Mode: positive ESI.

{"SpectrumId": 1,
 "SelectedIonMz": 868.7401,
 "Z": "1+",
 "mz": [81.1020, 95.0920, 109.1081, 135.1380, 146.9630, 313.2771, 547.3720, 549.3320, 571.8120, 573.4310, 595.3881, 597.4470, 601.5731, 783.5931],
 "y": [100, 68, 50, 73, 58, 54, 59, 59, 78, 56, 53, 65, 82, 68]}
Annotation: Best ion formula, uncertain: C55H98NO6+. Some main peaks are unassigned, so the spectrum may be mixed. Elutes at 39.2 min.

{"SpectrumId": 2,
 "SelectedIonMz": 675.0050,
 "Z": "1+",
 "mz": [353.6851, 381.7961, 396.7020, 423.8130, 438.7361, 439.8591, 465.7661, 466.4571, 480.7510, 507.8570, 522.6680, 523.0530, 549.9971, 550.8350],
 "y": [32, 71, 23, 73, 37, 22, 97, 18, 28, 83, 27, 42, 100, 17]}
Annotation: Likely inorganic or metal-containing ion. Estimated probability 0.65. Elutes at 39.2 min.

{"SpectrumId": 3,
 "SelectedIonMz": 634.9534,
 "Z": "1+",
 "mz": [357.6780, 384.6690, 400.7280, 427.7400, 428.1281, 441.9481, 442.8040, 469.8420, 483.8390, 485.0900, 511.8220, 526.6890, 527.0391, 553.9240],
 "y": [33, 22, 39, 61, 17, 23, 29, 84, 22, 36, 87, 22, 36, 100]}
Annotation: Likely inorganic or metal-containing ion. Estimated probability 0.65. Elutes at 39.2 min.

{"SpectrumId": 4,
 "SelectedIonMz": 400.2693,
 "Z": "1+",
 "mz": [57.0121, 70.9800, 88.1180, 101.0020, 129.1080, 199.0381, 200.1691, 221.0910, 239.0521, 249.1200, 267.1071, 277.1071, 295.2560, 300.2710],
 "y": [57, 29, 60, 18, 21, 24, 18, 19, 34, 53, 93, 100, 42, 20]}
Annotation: Best ion formula, uncertain: C21H38NO6+. A better scan would help confirm this. Some main peaks are unassigned, so the spectrum may be mixed. Elutes at 39.2 min.

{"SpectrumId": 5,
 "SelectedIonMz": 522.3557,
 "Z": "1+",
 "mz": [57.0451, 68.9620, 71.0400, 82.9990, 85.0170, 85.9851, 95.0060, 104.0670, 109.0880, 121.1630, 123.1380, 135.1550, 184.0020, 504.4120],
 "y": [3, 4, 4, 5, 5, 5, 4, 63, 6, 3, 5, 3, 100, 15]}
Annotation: Best ion formula, uncertain: C26H53NO7P+. Elutes at 39.2 min.

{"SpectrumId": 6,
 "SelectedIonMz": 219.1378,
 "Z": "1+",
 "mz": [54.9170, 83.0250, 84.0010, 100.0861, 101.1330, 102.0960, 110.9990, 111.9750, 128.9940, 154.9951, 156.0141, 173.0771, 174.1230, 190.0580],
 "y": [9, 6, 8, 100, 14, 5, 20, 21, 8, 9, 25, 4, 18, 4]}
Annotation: Unassigned. Elutes at 39.2 min.

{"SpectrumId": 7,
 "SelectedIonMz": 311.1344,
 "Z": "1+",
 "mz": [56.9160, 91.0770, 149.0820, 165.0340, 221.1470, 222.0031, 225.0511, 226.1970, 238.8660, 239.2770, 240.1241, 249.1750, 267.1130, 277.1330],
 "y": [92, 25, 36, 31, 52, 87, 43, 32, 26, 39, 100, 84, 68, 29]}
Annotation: Likely siloxane background ion. A better scan would help confirm this. Estimated probability 0.93. Elutes at 39.2 min.

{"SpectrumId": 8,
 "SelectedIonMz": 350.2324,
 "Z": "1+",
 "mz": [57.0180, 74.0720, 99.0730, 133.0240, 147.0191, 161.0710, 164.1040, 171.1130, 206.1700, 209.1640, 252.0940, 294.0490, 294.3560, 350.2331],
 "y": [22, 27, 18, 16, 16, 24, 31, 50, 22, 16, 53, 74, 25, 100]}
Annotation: Best ion formula, uncertain: C20H32NO4+. Some main peaks are unassigned, so the spectrum may be mixed. Elutes at 39.2 min.

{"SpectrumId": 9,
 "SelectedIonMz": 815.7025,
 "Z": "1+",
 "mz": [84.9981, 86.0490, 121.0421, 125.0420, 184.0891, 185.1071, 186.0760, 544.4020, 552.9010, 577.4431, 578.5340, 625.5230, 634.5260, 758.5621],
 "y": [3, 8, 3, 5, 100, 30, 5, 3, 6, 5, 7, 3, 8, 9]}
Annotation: Likely the lipid SM 42:1;O2 (C47H95N2O6P, [M+H]+). A better scan would help confirm this. Estimated probability 0.73. Elutes at 39.2 min.
Peak assignments: 185.1071 = C12H13N2+

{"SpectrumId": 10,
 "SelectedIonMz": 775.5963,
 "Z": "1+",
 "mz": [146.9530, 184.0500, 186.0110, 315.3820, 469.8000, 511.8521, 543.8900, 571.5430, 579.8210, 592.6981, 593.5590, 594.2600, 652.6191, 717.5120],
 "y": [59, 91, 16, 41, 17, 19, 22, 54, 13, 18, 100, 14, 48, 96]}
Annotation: Likely the lipid PC 34:2 (C42H80NO8P, [M+NH4]+). Elutes at 39.2 min.

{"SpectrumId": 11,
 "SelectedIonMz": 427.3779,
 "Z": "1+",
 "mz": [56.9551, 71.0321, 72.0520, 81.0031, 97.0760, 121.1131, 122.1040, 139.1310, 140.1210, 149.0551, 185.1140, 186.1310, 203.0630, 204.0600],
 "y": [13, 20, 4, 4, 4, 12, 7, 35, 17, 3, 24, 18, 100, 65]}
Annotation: Composition C26H51O4+; not identified further. A better scan would help confirm this. Some main peaks are unassigned, so the spectrum may be mixed. Elutes at 39.2 min.

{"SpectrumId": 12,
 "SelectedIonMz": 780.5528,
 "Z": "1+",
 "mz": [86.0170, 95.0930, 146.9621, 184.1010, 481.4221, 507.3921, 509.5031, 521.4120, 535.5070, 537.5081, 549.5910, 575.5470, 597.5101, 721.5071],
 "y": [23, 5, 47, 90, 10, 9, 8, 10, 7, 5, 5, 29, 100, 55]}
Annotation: Likely the lipid PC 34:2 (C42H80NO8P, [M+Na]+). Another ion of the same compound would help confirm this. Estimated probability 0.84. Elutes at 39.2 min.
Peak assignments: 507.3921 = C29H57NaO3P+ | 521.4120 = C32H58O3P+ | 535.5070 = C35H67O3+

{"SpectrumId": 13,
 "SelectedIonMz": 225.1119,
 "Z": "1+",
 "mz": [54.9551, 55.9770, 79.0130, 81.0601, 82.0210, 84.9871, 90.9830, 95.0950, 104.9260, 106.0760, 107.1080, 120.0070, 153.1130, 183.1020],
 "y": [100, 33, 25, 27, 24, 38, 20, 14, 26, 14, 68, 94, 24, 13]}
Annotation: Composition C12H17O4+; not identified further. A better scan would help confirm this. Some main peaks are unassigned, so the spectrum may be mixed. Elutes at 39.2 min.

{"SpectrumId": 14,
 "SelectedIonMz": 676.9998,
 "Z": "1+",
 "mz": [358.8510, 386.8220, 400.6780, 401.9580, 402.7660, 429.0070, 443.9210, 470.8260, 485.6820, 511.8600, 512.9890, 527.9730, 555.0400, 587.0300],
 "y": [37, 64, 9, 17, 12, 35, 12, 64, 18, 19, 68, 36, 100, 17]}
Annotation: Likely inorganic or metal-containing ion. Estimated probability 0.65. Elutes at 39.2 min.

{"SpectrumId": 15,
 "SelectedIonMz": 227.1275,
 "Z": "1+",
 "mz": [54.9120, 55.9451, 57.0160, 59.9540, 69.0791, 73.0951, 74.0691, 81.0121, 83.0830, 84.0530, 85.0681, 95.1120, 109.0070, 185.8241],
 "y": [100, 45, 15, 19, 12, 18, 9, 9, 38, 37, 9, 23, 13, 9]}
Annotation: Composition C12H19O4+; not identified further. A better scan would help confirm this. Some main peaks are unassigned, so the spectrum may be mixed. Elutes at 39.2 min.

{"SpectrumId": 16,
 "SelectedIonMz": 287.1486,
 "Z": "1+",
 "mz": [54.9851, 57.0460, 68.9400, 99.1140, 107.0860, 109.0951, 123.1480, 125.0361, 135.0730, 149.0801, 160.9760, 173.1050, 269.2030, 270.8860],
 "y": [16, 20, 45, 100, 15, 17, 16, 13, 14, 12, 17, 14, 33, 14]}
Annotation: Mass differences fit C6H12O6 to 107.0860. Elutes at 39.2 min.

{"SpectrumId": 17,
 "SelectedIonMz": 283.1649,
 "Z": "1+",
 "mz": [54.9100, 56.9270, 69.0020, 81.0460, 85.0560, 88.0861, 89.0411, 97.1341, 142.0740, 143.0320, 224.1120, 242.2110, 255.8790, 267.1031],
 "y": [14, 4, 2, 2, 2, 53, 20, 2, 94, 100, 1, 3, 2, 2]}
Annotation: Best ion formula, uncertain: C14H23N2O4+. A better scan would help confirm this. Some main peaks are unassigned, so the spectrum may be mixed. Elutes at 39.2 min.

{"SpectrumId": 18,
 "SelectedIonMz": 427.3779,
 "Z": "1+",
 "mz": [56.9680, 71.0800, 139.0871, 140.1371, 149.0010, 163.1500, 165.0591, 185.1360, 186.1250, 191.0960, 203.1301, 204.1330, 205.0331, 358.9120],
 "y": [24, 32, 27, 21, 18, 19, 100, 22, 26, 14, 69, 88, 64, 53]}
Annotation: Best ion formula, uncertain: C26H51O4+. Some main peaks are unassigned, so the spectrum may be mixed. Elutes at 39.2 min.

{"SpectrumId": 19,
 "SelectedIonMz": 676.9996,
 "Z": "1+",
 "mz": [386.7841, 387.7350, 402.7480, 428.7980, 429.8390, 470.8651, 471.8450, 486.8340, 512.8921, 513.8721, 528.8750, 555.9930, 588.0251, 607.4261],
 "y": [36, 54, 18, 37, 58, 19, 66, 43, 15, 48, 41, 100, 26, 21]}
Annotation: Likely inorganic or metal-containing ion. Estimated probability 0.65. Elutes at 39.3 min.

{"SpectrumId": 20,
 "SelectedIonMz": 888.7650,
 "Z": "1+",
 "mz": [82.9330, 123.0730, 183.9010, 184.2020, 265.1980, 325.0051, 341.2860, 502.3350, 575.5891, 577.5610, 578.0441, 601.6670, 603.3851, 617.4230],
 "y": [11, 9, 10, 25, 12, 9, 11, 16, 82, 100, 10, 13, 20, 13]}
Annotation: Best ion formula, uncertain: C55H102NO7+. Another ion of the same compound would help confirm this. Elutes at 39.3 min.

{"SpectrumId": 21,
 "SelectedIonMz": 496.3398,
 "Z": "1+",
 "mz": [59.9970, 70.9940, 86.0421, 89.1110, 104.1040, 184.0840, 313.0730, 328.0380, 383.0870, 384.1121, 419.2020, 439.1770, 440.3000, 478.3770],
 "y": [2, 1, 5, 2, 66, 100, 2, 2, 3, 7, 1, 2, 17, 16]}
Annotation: Best ion formula, uncertain: C24H51NO7P+. A better scan would help confirm this. Some main peaks are unassigned, so the spectrum may be mixed. Elutes at 39.3 min.

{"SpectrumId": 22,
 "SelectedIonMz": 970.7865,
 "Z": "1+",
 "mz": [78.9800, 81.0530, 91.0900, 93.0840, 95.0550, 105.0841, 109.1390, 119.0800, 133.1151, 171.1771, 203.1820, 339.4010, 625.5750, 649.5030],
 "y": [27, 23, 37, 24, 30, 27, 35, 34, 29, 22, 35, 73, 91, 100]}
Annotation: Composition C63H104NO6+; not identified further. Elutes at 39.3 min.

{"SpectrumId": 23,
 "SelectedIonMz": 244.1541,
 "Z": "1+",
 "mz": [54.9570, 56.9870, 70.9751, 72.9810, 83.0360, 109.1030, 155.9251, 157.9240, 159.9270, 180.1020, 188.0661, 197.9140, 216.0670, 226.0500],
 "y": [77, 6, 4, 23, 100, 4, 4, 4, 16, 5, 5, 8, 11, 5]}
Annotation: Best ion formula, uncertain: C12H22NO4+. Some main peaks are unassigned, so the spectrum may be mixed. Elutes at 39.3 min.

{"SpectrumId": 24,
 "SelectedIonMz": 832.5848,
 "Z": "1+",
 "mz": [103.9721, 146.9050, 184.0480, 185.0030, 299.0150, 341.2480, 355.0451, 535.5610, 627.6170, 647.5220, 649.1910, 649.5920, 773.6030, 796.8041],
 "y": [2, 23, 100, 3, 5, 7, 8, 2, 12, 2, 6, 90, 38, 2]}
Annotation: Best ion formula, uncertain: C48H83NO8P+. Estimated probability 0.57. Elutes at 39.3 min.
Peak assignments: 649.5920 = C45H77O2+

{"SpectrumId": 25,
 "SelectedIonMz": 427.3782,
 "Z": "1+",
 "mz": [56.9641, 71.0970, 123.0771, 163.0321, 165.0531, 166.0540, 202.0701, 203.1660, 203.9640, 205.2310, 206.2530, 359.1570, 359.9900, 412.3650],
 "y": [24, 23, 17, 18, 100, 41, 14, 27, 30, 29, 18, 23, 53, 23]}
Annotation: Composition C26H51O4+; not identified further. A better scan would help confirm this. Some main peaks are unassigned, so the spectrum may be mixed. Elutes at 39.3 min.

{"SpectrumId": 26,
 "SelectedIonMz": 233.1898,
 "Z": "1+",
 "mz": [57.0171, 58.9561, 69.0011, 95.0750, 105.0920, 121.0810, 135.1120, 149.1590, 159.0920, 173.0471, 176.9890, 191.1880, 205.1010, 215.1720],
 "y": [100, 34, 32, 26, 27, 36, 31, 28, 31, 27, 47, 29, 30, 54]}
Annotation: Best ion formula, uncertain: C16H25O+. Some main peaks are unassigned, so the spectrum may be mixed. Elutes at 39.3 min.

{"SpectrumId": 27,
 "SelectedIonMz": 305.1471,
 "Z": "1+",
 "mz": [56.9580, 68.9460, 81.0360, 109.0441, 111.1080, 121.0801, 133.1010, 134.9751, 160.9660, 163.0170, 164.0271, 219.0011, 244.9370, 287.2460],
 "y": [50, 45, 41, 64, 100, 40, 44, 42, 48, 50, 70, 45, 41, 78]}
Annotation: Best ion formula, uncertain: C14H22N2NaO4+. Another ion of the same compound would help confirm this. Some main peaks are unassigned, so the spectrum may be mixed. Elutes at 39.3 min.

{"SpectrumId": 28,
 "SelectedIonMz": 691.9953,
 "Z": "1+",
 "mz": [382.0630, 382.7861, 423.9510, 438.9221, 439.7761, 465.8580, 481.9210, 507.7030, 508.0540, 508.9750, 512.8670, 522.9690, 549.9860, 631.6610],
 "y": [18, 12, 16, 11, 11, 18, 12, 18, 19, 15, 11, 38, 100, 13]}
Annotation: Likely inorganic or metal-containing ion. Estimated probability 0.65. Elutes at 39.3 min.

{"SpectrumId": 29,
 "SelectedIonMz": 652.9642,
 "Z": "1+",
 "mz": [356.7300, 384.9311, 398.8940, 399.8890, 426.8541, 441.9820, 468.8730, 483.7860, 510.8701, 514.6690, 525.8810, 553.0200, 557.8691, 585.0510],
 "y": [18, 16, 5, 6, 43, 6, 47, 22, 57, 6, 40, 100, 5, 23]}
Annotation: Likely inorganic or metal-containing ion. Estimated probability 0.65. Elutes at 39.3 min.

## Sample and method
Source: Homo sapiens
MS platform: Orbitrap Eclipse
Run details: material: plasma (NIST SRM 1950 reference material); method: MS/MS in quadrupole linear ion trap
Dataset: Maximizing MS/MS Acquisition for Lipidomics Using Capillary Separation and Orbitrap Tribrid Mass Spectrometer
